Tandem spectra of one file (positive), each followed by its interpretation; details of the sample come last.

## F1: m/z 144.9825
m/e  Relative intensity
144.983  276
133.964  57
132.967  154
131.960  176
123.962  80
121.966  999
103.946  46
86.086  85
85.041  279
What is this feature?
Reads as inorganic or metal-containing ion. Confidence 0.80. RT = 503 s

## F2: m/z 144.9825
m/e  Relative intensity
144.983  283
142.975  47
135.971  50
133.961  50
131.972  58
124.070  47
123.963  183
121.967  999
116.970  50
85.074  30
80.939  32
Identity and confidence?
Reads as inorganic or metal-containing ion. Confidence 0.80. RT = 503 s

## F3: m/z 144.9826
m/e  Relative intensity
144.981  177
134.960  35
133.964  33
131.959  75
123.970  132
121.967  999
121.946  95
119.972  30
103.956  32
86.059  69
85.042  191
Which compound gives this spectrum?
Reads as inorganic or metal-containing ion. Confidence 0.80. RT = 504 s

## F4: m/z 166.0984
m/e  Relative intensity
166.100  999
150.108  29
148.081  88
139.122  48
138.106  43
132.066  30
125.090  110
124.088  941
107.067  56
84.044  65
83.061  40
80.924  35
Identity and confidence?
Neutral losses: C2H2O to 124.088. Ranked ion formulas (unconfirmed): C8H12N3O+ 0.14. RT = 509 s

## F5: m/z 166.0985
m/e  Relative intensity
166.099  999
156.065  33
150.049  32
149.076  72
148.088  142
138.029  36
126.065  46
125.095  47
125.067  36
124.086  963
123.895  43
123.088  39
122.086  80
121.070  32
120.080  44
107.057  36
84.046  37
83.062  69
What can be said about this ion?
Likely formula C8H11N3O ([M+H]+, ion C8H12N3O+). Confidence 0.80. RT = 511 s.
Fragment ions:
- 166.099 = precursor
- 148.088 = C8H10N3+ (loss of H2O)
- 126.065 = C5H8N3O+ (loss of C3H4)
- 124.086 = C6H10N3+ (loss of C2H2O)
- 83.062 = C4H7N2+ (loss of C4H5NO)
Possible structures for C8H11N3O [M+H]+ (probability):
- N-(2,4-diaminophenyl)acetamide, CC(=O)Nc1ccc(N)cc1N, p=6%
- CC(=O)Nc1ccc(C)c(N)n1 (in silico), p=5%
- CC(=O)Nc1nc(N)ccc1C (in silico), p=4%
- CC(=O)Nc1cc(C)cc(N)n1 (in silico), p=4%
- something else, p=81%

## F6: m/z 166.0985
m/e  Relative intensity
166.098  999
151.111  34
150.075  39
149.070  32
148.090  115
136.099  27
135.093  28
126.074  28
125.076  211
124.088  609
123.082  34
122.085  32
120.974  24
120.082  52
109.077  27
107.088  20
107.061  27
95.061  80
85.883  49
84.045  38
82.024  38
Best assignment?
The ion is C8H12N3O+. A better scan would help confirm this. Confidence 0.96. RT = 512 s.
Fragment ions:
- 166.098 = precursor
- 149.070 = C8H9N2O+ (loss of NH3)
- 124.088 = C6H10N3+ (loss of C2H2O)
- 109.077 = C6H9N2+ (loss of C2H3NO)
- 107.061 = C6H7N2+ (loss of C2H5NO)
- 95.061 = C5H7N2+ (loss of C3H5NO)
- 84.045 = C4H6NO+ (loss of C4H6N2)

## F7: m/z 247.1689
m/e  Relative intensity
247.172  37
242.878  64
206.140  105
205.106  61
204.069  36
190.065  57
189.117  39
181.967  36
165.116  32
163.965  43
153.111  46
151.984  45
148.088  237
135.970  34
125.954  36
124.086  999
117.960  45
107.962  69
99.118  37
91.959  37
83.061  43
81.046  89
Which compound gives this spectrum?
The ion is C12H19N6+. A better scan would help confirm this. Confidence 0.92. RT = 515 s.
Fragment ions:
- 206.140 = C10H16N5+ (loss of C2H3N)
- 148.088 = C8H10N3+ (loss of C4H9N3)
- 124.086 = C6H10N3+
- 83.061 = C4H7N2+
- 81.046 = C4H5N2+

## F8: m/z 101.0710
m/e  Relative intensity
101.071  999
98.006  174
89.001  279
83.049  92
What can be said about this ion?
Tentative composition C4H9N2O+. A better scan would help confirm this. RT = 516 s

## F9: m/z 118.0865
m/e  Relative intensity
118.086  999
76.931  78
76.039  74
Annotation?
Tentative composition C5H12NO2+. A better scan would help confirm this. RT = 518 s

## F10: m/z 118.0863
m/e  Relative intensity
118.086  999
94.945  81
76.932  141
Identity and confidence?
Tentative composition C5H12NO2+. RT = 522 s

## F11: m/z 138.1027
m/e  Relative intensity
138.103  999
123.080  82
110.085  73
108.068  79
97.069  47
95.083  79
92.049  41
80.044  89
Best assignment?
Likely formula C7H11N3 ([M+H]+, ion C7H12N3+). Confidence 0.79. RT = 529 s.
Fragment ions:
- 138.103 = precursor
- 92.049 = C6H6N+ (loss of CH6N2)
Possible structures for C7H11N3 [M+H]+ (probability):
- 2,4,6-triaminotoluene, Cc1c(N)cc(N)cc1N, p=26%
- C=[N+]1[N-]C2(CC2)N=C1CC, p=12%
- 2,4-dimethyl-1,7,8-triazabicyclo[4.2.0]octa-3,5-diene, CC1=CC(C)N2NNC2=C1, p=5%
- something else, p=57%

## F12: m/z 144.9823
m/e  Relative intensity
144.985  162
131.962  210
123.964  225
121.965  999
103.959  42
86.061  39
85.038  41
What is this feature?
Reads as inorganic or metal-containing ion. Confidence 0.80. RT = 534 s

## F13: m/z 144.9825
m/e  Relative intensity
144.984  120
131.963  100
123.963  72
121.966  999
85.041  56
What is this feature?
Reads as inorganic or metal-containing ion. Confidence 0.80. RT = 535 s

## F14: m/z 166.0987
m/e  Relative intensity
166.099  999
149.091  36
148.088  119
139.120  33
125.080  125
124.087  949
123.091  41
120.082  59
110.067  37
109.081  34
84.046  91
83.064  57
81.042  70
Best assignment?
Likely formula C8H11N3O ([M+H]+, ion C8H12N3O+). A better scan would help confirm this. Confidence 0.89. RT = 540 s.
Fragment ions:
- 166.099 = precursor
- 124.087 = C6H10N3+ (loss of C2H2O)
- 123.091 = C7H11N2+ (loss of HNCO)
- 84.046 = C4H6NO+ (loss of C4H6N2)
Possible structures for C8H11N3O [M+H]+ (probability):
- N-(2,5-dimethylpyrimidin-4-yl)acetamide, CC(=O)Nc1nc(C)ncc1C (in silico), p=6%
- CC(=O)Nc1cnc(C)nc1C (in silico), p=5%
- 1-(4,6-dimethyl-1,3,5-triazin-2-yl)propan-2-one, CC(=O)Cc1nc(C)nc(C)n1, p=3%
- something else, p=86%

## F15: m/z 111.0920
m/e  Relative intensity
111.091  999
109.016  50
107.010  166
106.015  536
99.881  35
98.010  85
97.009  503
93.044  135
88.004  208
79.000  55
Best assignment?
Tentative composition C6H11N2+. A better scan would help confirm this. RT = 542 s

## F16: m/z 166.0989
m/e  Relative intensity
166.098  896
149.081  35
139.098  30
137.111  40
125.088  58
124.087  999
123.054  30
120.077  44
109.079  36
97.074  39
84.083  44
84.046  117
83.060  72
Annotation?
Likely formula C8H11N3O ([M+H]+, ion C8H12N3O+). A better scan would help confirm this. Confidence 0.76. RT = 543 s.
Fragment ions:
- 166.098 = precursor
- 124.087 = C6H10N3+ (loss of C2H2O)
- 84.046 = C4H6NO+ (loss of C4H6N2)
- 83.060 = C4H7N2+ (loss of C4H5NO)
Possible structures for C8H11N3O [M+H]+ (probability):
- N-(2,5-dimethylpyrimidin-4-yl)acetamide, CC(=O)Nc1nc(C)ncc1C (in silico), p=7%
- CC(=O)Nc1cnc(C)nc1C (in silico), p=3%
- CC(=O)Nc1nc(C)cnc1C (in silico), p=3%
- something else, p=87%

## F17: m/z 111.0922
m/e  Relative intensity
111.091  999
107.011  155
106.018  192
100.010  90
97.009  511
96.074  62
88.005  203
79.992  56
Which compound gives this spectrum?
Tentative composition C6H11N2+. A better scan would help confirm this. RT = 543 s

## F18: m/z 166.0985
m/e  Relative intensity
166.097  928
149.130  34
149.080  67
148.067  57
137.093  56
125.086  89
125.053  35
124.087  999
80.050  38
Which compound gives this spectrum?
Likely formula C8H11N3O ([M+H]+, ion C8H12N3O+). Class: Organonitrogen compounds. A better scan would help confirm this. Confidence 0.89. RT = 545 s.
Fragment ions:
- 166.097 = precursor
- 124.087 = C6H10N3+ (loss of C2H2O)
Possible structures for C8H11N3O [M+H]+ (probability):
- N-(2,5-dimethylpyrimidin-4-yl)acetamide, CC(=O)Nc1nc(C)ncc1C (in silico), p=6%
- N-(2,6-dimethylpyrimidin-4-yl)acetamide, CC(=O)Nc1cc(C)nc(C)n1 (in silico), p=5%
- N-(4,6-dimethylpyrimidin-2-yl)acetamide, CC(=O)Nc1nc(C)cc(C)n1, p=5%
- something else, p=84%

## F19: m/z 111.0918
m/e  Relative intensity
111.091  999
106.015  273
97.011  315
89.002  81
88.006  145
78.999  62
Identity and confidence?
Tentative composition C6H11N2+. A better scan would help confirm this. RT = 545 s

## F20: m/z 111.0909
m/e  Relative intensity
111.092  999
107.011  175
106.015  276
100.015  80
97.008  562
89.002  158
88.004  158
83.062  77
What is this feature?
Tentative composition C6H11N2+. RT = 546 s

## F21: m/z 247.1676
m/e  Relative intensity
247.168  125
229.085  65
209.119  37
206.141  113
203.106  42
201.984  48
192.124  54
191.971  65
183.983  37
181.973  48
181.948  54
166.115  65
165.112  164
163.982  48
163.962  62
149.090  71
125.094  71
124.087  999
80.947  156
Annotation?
The ion is C12H19N6+. A better scan would help confirm this. Confidence 0.97. RT = 547 s.
Fragment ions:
- 247.168 = precursor
- 206.141 = C10H16N5+ (loss of C2H3N)
- 192.124 = C9H14N5+ (loss of C3H5N)
- 165.112 = C8H13N4+ (loss of C4H6N2)
- 124.087 = C6H10N3+

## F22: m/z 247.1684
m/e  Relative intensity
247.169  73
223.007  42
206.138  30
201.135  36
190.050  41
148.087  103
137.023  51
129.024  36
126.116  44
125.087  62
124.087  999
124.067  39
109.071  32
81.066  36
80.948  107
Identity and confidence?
Tentative composition C12H19N6+. A better scan would help confirm this. Confidence 0.90. RT = 548 s.
Fragment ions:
- 148.087 = C8H10N3+ (loss of C4H9N3)
- 124.087 = C6H10N3+

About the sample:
Organism listed for the study: Escherichia coli
Acquired on: maXis 4G
Material: culture supernatant
Medium: tryptic soy broth
Extract: solid-phase extraction, methanol eluate
Project: AMG Bloom Attack
MassIVE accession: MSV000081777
